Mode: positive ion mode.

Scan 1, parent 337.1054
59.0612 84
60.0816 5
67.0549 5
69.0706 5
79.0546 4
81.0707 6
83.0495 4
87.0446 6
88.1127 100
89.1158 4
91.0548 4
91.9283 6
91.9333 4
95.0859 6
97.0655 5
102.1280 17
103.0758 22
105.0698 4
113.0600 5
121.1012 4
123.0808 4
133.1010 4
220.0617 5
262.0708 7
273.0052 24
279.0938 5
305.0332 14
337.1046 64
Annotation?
Ion formula probably C18H18NaO5+. This spectrum alone may not be enough to confirm it. Much of the strong signal is not assigned to this ion. Eluted at 2.0 min.

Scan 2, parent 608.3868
59.0612 51
87.0445 12 C4H7O2+
88.1127 4
89.0603 100 C4H9O2+ (*CCOCCO)
104.1077 4
133.0862 46 C6H13O3+ (*CCOCCOCCO)
177.1125 21 C8H17O4+ (*CCOCCOCCOCCO)
184.0736 11
321.1321 5 C17H21O6+
591.3609 33 C26H55O14+ (loss of NH3)
592.3582 10 C25H54NO14+ (loss of CH4)
608.3917 18 precursor
Which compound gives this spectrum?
Likely HO-PEG13-OH, OCCOCCOCCOCCOCCOCCOCCOCCOCCOCCOCCOCCOCCO (C26H54O14, [M+NH4]+). Eluted at 1.8 min.
Structure candidates for C26H54O14 [M+NH4]+, most likely first: HO-PEG13-OH, OCCOCCOCCOCCOCCOCCOCCOCCOCCOCCOCCOCCOCCO (0.71) | none of these (0.29)

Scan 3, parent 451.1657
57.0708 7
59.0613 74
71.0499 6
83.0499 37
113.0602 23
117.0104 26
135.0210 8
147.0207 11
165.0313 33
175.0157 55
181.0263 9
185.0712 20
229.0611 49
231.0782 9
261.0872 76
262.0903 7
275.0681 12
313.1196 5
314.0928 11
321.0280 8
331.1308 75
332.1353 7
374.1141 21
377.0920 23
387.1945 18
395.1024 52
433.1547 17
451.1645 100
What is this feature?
Precursor loses H2O to 433.1547, C4H8 to 395.1024. Low-mass fragments fit 59.0613 C2H7N2+, 57.0708 C4H9+. Tentative formulas, best first: C21H28N2O7P+ (score 0.09, explains 100%). Eluted at 1.9 min.

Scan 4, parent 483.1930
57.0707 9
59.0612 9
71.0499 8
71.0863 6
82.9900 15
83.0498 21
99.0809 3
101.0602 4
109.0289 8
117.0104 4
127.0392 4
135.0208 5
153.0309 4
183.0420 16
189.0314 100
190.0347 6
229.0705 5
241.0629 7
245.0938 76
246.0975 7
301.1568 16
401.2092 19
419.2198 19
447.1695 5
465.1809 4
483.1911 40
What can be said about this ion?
Likely metal adduct ion. Eluted at 1.9 min.

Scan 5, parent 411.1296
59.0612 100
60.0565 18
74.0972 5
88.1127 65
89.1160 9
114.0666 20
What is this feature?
Low-mass fragments fit 88.1127 C5H14N+, 74.0972 C4H12N+, 59.0612 C2H7N2+. Tentative formulas, best first: C20H19N4O6+ (score 0.18, explains 93%). Eluted at 1.7 min.

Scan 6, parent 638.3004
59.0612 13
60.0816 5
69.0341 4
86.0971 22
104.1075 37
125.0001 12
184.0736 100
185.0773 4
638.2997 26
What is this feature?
Low-mass fragments fit 104.1075 C5H14NO+, 86.0971 C5H12N+, 60.0816 C3H10N+, 59.0612 C2H7N2+. Eluted at 1.9 min.

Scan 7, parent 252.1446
104.1074 100 C5H14NO+
105.1107 4
116.1437 5 C7H18N+
132.1021 16 C6H14NO2+
252.1441 71 precursor
Which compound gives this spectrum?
Likely formula C10H22NO6 ([M]+, ion C10H22NO6+). Eluted at 1.6 min.
Structure candidates for C10H22NO6 [M]+, most likely first: C[N+](C)(C)CCOC(=O)C(O)C(O)C(O)CO (in silico) (0.20) | none of these (0.80)

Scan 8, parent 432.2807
59.0613 3
87.0446 6 C4H7O2+
89.0604 100 C4H9O2+ (*CCOCCO)
133.0862 52 C6H13O3+ (*CCOCCOCCO)
177.1124 15 C8H17O4+ (*CCOCCOCCOCCO)
221.1391 4
415.2541 54 C18H39O10+ (loss of NH3)
416.2576 8
432.2816 8 precursor
Which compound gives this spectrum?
Likely Nonaethylene glycol, OCCOCCOCCOCCOCCOCCOCCOCCOCCO (C18H38O10, [M+NH4]+). Eluted at 1.6 min.
Structure candidates for C18H38O10 [M+NH4]+, most likely first: Nonaethylene glycol, OCCOCCOCCOCCOCCOCCOCCOCCOCCO (0.87) | none of these (0.13)

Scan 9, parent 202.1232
70.0659 2
84.0451 5 C4H6NO+
102.0555 1
116.0709 2
173.0837 1
174.0914 40 C11H12NO+ (loss of C2H4)
175.0949 4
202.1228 100 precursor
Identity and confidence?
[M+H]+ of C13H15NO; best candidate, uncertain: 6-ethoxy-2,4-dimethylquinoline, CCOc1ccc2nc(C)cc(C)c2c1. Eluted at 1.6 min.
Structure candidates for C13H15NO [M+H]+, most likely first: 6-ethoxy-2,4-dimethylquinoline, CCOc1ccc2nc(C)cc(C)c2c1 (0.64) | none of these (0.36)

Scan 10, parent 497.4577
55.0550 5 C4H7+
57.0708 77 C4H9+
59.0612 62
60.0562 4
71.0863 100 C5H11+
81.0340 7 C5H5O+
83.0498 11 C5H7O+
85.1019 70 C6H13+
88.1128 26
89.0601 8
91.9287 9
99.1173 10 C7H15+
101.0603 38 C5H9O2+
102.1280 4
109.0289 18 C6H5O2+
111.0445 39 C6H7O2+
113.0969 4
113.1329 8 C8H17+
127.0391 10 C6H7O3+
129.0550 39 C6H9O3+
147.0654 35 C6H11O4+
181.0263 4
189.0321 7
229.0716 9
286.1443 9
297.2439 14 C18H33O3+
311.2589 11 C19H35O3+
481.1731 11
Which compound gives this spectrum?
Ion formula C31H61O4+; adduct and structure open. A better scan would help confirm this. Eluted at 1.8 min.

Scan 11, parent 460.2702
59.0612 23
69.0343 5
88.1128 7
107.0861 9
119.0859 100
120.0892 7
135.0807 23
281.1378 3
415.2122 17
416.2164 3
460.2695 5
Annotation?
Precursor loses C2H7N to 415.2122. Low-mass fragments fit 119.0859 C9H11+, 107.0861 C8H11+, 88.1128 C5H14N+, 59.0612 C2H7N2+. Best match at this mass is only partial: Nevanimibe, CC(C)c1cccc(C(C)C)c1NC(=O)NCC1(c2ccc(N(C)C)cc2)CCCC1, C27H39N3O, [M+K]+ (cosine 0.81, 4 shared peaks). Eluted at 2.0 min.

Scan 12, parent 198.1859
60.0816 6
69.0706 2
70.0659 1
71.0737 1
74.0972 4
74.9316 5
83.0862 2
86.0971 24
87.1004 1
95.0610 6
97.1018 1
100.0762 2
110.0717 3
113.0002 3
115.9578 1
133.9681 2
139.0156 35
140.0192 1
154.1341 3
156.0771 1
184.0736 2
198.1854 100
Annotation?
Ion formula probably C12H24NO+. This spectrum alone may not be enough to confirm it. Eluted at 1.6 min.

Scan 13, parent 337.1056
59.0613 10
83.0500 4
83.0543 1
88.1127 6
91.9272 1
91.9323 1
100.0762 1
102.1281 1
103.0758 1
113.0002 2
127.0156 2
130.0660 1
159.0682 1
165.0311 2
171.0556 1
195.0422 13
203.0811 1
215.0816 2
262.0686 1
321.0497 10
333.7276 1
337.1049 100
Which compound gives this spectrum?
Ion formula probably C15H22KO6+. This ion alone may not settle the call. Eluted at 1.8 min.

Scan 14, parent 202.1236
72.0816 2 C4H10N+
98.0970 8 C6H12N+
161.0714 2
170.1541 2
171.0554 17
173.0836 1
174.0915 40 C11H12NO+ (loss of C2H4)
175.0952 3
184.0762 3
202.1228 100 precursor
Best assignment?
Ion formula probably C13H16NO+. Eluted at 1.9 min.
Structure candidates for C13H15NO [M+H]+, most likely first: 6-ethoxy-2,4-dimethylquinoline, CCOc1ccc2nc(C)cc(C)c2c1 (0.37) | none of these (0.63)

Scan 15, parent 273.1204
59.0500 24 C3H7O+
59.0612 23 C2H7N2+
72.0452 14 C3H6NO+
85.0291 21 C4H5O2+
88.1128 9 C5H14N+
91.0548 7 C7H7+
113.0601 7 C6H9O2+
117.0700 6
127.0506 7 C5H7N2O2+
131.0495 13
131.0858 34
141.0703 8
144.0571 15 C8H6N3+
152.0457 8 C6H6N3O2+
153.0047 7
156.0770 30 C6H10N3O2+
157.0609 6 C6H9N2O3+
159.0806 96
169.0756 6
170.0924 8 C7H12N3O2+
184.0719 30
185.0556 8 C7H9N2O4+ (loss of C3H8N2O)
211.0464 13 C7H7N4O4+ (loss of C3H10O)
240.0424 7
241.0933 100 C9H13N4O4+ (loss of CH4O)
242.0981 7
257.0574 32
273.1207 49 precursor
What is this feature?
Ion formula probably C10H17N4O5+. A better scan would help confirm this. Eluted at 1.9 min.
Structure candidates for C10H16N4O5 [M+H]+, most likely first: 4,5-dimethoxy-1,3,7-trimethyl-9H-purine-2,6,8-trione, COC12NC(=O)N(C)C1(OC)C(=O)N(C)C(=O)N2C (0.10) | 4,5-dimethoxy-1,3,9-trimethyl-7H-purine-2,6,8-trione, COC12NC(=O)N(C)C1(OC)N(C)C(=O)N(C)C2=O (0.08) | 4,5-dimethoxy-1,7,9-trimethyl-3H-purine-2,6,8-trione, COC12NC(=O)N(C)C(=O)C1(OC)N(C)C(=O)N2C (0.03) | none of these (0.79)

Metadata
Organism or sample type: Homo sapiens
Acquired on: Q-Exactive
Study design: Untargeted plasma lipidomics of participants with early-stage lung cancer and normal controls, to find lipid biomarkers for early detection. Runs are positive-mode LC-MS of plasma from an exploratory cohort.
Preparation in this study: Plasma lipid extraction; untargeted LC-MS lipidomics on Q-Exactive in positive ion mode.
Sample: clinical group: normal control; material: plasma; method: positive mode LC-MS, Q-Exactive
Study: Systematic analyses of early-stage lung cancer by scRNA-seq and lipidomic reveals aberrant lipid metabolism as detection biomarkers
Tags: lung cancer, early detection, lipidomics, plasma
